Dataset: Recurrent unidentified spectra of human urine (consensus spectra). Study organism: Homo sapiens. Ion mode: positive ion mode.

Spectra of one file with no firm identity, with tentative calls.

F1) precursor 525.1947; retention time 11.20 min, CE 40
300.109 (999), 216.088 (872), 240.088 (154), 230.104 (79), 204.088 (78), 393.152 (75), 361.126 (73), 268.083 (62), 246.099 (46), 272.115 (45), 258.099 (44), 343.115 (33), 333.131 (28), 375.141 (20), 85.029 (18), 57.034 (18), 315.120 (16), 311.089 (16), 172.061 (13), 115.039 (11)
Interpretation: Tentatively COC(=O)NC(C(=O)OC)C(O)Cc1c(C)nc2n(C)c3c(ncn3C3OC(CO)C(O)C3O)c(=O)n12 (C21H28N6O10, [M+H]+). Likely class: Purine nucleosides. Estimated probability 0.58.
Candidates for C21H28N6O10 [M+H]+, with the chance of each: 58% COC(=O)NC(C(=O)OC)C(O)Cc1c(C)nc2n(C)c3c(ncn3C3OC(CO)C(O)C3O)c(=O)n12 | 42% not listed
Peak formulas, by exact mass: 204.088: C9H10N5O+ | 216.088: C10H10N5O+ | 230.104: C11H12N5O+ | 240.088: C12H10N5O+ | 246.099: C11H12N5O2+ | 258.099: C12H12N5O2+ | 268.083: C13H10N5O2+ | 272.115: C13H14N5O2+ | 300.109: C14H14N5O3+ | 393.152: C16H21N6O6+

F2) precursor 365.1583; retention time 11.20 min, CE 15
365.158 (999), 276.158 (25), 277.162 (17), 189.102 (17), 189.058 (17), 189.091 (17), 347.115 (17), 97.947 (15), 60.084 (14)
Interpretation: Best ion formula, uncertain: C14H30KO8+. This ion alone may not settle the call.

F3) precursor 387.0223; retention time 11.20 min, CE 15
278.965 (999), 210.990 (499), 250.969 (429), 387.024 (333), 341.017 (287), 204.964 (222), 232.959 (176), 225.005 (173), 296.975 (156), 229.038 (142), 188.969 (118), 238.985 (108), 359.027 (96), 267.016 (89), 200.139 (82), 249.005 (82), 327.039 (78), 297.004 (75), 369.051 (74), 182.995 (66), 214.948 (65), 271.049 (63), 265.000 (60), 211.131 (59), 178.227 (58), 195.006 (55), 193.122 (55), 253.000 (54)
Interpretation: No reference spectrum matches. Formula candidates: C10H12N4NaO9S+, score 0.29. Precursor loses CH2O2 to 341.017, C6H8O6 to 210.990.

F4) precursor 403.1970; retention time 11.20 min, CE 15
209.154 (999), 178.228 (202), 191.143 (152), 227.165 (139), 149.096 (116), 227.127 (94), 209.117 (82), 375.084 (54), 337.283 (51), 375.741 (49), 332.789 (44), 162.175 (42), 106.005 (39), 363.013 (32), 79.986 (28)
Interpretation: Ion C19H31O9+, likely [M+H]+ of C19H30O9; structure open. Estimated probability 0.85.
Peak formulas, by exact mass: 149.096: C10H13O+ | 191.143: C13H19O+ | 209.117: C12H17O3+ | 209.154: C13H21O2+ | 227.127: C12H19O4+ | 227.165: C13H23O3+

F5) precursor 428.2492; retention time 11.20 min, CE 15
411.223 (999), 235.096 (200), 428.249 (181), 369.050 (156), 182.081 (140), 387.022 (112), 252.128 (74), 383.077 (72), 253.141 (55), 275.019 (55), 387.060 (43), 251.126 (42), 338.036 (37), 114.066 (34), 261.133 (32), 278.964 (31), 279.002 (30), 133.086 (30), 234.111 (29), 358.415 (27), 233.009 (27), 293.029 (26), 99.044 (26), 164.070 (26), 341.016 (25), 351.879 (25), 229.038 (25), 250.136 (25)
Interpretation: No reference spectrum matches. Formula candidates: C18H38NO10+, score 0.72. Top candidate: [M+NH4]+ of C18H34O10. If C18H38NO10+: fragments: 411.223 C18H35O10+, 235.096 C13H15O4+, 182.081 C9H12NO3+. Precursor loses NH3 to 411.223.

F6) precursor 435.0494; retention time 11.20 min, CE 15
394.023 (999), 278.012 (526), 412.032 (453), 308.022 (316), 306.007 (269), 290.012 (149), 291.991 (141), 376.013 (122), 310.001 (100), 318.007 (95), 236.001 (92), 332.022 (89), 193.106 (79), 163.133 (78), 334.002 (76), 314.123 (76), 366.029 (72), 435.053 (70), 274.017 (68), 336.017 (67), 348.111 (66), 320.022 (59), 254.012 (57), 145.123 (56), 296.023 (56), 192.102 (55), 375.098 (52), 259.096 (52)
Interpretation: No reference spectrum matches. No formula scored well. Precursor loses C5H7NO3 to 306.007. Small ions: 163.133 C8H19O3+, 145.123 C8H17O2+.

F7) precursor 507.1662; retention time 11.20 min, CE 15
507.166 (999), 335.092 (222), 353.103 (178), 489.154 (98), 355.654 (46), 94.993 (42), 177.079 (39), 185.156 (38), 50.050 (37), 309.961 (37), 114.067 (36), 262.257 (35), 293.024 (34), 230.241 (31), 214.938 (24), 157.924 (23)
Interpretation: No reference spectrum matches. Formula candidates: C22H20FN10O4+, score 1.00. If C22H20FN10O4+: assigned ions: 489.154 C22H18FN10O3+, 335.092 C14H8FN10+, 177.079 C5H10FN4O2+, 114.067 C4H8N3O+.

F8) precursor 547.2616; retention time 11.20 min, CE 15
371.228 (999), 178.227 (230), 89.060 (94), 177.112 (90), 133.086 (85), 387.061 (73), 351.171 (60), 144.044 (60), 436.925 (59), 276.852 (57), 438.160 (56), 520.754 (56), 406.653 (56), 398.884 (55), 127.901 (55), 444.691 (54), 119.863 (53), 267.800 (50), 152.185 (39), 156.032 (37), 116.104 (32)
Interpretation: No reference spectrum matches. No formula scored well. Small ions: 133.086 C6H13O3+, 89.060 C4H9O2+.

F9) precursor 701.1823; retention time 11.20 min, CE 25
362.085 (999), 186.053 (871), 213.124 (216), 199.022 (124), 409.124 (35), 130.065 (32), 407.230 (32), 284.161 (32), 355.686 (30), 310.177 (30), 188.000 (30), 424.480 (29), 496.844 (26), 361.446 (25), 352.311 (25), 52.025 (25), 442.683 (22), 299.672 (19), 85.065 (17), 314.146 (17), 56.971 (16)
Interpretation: Best ion formula, uncertain: C30H34N2NaO16+. Likely class: Organooxygen compounds. Estimated probability 0.83.
Peak formulas, by exact mass: 186.053: C9H9NNaO2+ | 199.022: C6H8NaO6+ | 213.124: C10H17N2O3+ | 362.085: C15H17NNaO8+

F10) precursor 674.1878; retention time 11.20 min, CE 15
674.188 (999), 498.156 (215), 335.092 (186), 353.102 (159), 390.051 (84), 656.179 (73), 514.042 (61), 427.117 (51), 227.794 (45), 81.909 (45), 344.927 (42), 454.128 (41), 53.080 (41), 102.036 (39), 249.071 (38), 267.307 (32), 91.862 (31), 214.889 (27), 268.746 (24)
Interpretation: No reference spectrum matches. No formula scored well. Precursor loses H2O to 656.179, C6H8O6 to 498.156.

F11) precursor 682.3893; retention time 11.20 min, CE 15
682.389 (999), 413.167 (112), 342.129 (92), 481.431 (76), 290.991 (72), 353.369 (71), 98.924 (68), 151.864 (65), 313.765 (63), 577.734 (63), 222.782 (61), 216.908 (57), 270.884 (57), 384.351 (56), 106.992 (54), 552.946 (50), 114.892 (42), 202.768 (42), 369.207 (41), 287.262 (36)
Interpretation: The ion is C30H52N9O9+. A better scan would help confirm this.

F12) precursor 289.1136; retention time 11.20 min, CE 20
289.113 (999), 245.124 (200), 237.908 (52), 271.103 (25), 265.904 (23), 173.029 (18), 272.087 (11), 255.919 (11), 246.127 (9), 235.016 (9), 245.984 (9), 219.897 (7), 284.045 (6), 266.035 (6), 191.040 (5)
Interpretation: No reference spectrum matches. No formula scored well. Precursor loses H2O to 271.103, CO2 to 245.124.

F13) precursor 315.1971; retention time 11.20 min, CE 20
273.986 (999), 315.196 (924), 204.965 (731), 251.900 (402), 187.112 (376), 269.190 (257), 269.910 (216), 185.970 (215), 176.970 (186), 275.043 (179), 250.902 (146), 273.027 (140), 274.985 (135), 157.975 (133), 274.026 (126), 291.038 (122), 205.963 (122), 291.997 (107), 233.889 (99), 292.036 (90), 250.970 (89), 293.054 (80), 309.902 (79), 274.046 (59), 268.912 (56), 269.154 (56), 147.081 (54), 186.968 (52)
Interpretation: The ion is C20H27O3+. A better scan would help confirm this. Much of the strong signal is not assigned to this ion.

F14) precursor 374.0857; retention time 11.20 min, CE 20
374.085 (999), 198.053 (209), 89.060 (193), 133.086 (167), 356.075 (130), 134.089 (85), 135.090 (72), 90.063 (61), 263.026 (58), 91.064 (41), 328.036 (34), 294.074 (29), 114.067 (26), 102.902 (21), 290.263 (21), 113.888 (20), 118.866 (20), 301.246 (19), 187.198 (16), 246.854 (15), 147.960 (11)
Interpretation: Ion C16H17NNaO8+, likely [M+Na]+ of C16H17NO8; structure open. A better scan would help confirm this. Estimated probability 0.82.
Candidates for C16H17NO8 [M+Na]+, with the chance of each: 10% Cc1cc(=O)oc2cc(NC(=O)C3OC(O)C(O)C(O)C3O)ccc12 (in silico) | 90% not listed
Peak formulas, by exact mass: 89.060: C4H9O2+ | 133.086: C6H13O3+ | 198.053: C10H9NNaO2+ | 294.074: C15H13NNaO4+ (loss of CH4O4) | 356.075: C16H15NNaO7+ (loss of H2O) | 374.085: C16H17NNaO8+ precursor

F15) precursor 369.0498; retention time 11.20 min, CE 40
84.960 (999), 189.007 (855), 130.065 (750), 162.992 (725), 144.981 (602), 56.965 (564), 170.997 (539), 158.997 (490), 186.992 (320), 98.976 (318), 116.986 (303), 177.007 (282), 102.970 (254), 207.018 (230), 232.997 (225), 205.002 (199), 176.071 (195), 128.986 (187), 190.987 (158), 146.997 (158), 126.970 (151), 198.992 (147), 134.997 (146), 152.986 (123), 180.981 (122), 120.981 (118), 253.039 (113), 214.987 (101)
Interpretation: Likely calcium adduct ion: CaC15H16NO6Na+. Estimated probability 0.62.

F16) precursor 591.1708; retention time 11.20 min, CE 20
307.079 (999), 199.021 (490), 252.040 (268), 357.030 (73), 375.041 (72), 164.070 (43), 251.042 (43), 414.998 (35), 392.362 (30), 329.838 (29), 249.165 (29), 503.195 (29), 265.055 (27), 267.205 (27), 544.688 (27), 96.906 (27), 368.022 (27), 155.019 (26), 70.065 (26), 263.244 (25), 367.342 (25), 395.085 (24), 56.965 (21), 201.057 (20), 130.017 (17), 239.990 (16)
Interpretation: Best ion formula, uncertain: C26H32NaO14+. A better scan would help confirm this. Estimated probability 0.88.
Peak formulas, by exact mass: 199.021: C6H8NaO6+ | 252.040: C13H9NaO4+• | 307.079: C13H16NaO7+ | 357.030: C10H13O14+

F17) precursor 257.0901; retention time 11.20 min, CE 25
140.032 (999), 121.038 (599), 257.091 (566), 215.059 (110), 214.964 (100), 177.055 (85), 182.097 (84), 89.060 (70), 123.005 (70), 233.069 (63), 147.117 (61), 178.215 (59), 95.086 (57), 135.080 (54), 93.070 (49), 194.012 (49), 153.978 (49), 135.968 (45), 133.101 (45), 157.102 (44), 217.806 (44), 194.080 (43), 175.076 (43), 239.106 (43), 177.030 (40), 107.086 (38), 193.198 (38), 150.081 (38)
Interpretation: Best ion formula, uncertain: C12H14N2NaO3+. Estimated probability 0.56.
Peak formulas, by exact mass: 93.070: C7H9+ | 95.086: C7H11+ | 121.038: C4H6N2NaO+ | 123.005: C4H4NaO3+ | 133.101: C10H13+ | 135.080: C9H11O+ | 140.032: C4H7NNaO3+ | 175.076: C11H11O2+ (loss of CH3N2NaO) | 177.030: C8H5N2O3+ (loss of C4H9Na) | 177.055: C10H9O3+ (loss of C2H5N2Na) | 257.091: C12H14N2NaO3+ precursor

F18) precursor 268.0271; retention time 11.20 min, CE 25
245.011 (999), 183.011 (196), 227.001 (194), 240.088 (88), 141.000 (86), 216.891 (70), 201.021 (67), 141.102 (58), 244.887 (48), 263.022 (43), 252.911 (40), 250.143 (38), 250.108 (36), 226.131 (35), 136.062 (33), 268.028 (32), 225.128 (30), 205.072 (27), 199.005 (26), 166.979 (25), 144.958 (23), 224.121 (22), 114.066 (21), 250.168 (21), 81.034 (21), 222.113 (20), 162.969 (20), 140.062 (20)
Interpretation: Likely iron adduct ion: FeC7H17N2O3Cl+. Estimated probability 0.73.

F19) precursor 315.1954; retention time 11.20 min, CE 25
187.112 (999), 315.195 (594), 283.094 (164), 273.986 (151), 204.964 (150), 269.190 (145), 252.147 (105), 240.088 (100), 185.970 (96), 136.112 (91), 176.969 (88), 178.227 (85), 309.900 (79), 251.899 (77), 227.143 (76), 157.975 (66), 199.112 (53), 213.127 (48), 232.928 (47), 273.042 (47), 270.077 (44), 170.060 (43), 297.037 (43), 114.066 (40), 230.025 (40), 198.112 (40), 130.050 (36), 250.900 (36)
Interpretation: Tentatively CC(C)c1ccc2c(c1)C(=O)CC1C(C)(C(=O)O)CCCC21C or a related isomer (C20H26O3, [M+H]+). Estimated probability 0.57.
Candidates for C20H26O3 [M+H]+, with the chance of each: 43% CC(C)c1ccc2c(c1)C(=O)CC1C(C)(C(=O)O)CCCC21C | 6% CC(C)c1ccc2c(c1)C(=O)CC1C(C)(OC=O)CCCC21C | 51% not listed
Peak formulas, by exact mass: 187.112: C13H15O+ | 199.112: C14H15O+ | 213.127: C15H17O+ | 227.143: C16H19O+ (loss of C4H8O2) | 269.190: C19H25O+ (loss of CH2O2) | 315.195: C20H27O3+ precursor
